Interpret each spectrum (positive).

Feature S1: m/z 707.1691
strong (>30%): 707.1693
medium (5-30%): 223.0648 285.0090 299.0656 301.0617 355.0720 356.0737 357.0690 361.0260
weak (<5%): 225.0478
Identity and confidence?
Reads as siloxane background ion. A better scan would help confirm this. (p = 0.93). It comes off at 600 s.

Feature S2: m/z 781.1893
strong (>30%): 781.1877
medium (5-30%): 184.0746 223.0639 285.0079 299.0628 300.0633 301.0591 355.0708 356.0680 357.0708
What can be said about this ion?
Reads as siloxane background ion. A better scan would help confirm this. (p = 0.93). It comes off at 628 s.

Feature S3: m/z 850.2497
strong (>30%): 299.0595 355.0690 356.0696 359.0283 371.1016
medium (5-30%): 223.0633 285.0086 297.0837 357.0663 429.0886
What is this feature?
Reads as siloxane background ion. (p = 0.95). It comes off at 655 s.

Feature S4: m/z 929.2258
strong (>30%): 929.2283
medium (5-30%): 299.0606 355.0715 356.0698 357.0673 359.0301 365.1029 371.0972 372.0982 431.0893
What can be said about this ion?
Reads as siloxane background ion. (p = 0.95). It comes off at 682 s.

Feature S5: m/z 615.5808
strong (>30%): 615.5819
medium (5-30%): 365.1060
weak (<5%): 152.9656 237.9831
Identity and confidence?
The ion is C38H76N2NaO2+. This ion alone may not settle the call. It comes off at 706 s.

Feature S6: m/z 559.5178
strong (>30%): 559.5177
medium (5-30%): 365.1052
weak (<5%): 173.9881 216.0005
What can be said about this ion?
The ion is C34H68N2NaO2+. This ion alone may not settle the call. It comes off at 712 s.

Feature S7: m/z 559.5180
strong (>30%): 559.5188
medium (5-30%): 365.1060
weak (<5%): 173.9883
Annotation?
The ion is C34H68N2NaO2+. This ion alone may not settle the call. It comes off at 713 s.

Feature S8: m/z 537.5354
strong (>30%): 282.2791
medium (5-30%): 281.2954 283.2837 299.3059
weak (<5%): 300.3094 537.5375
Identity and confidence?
The ion is C34H69N2O2+. It comes off at 717 s.

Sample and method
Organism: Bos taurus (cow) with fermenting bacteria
Instrument: maXis
Sample metadata: brand: homemade (Horizon milk + Oikos yogurt); method: C18 reverse phase, positive ESI, maXis Impact; extract: ethanol-water (19:1); material: milk with yogurt culture
Title: Sytem wide MS class 2018 Food group 4 milk yogurt
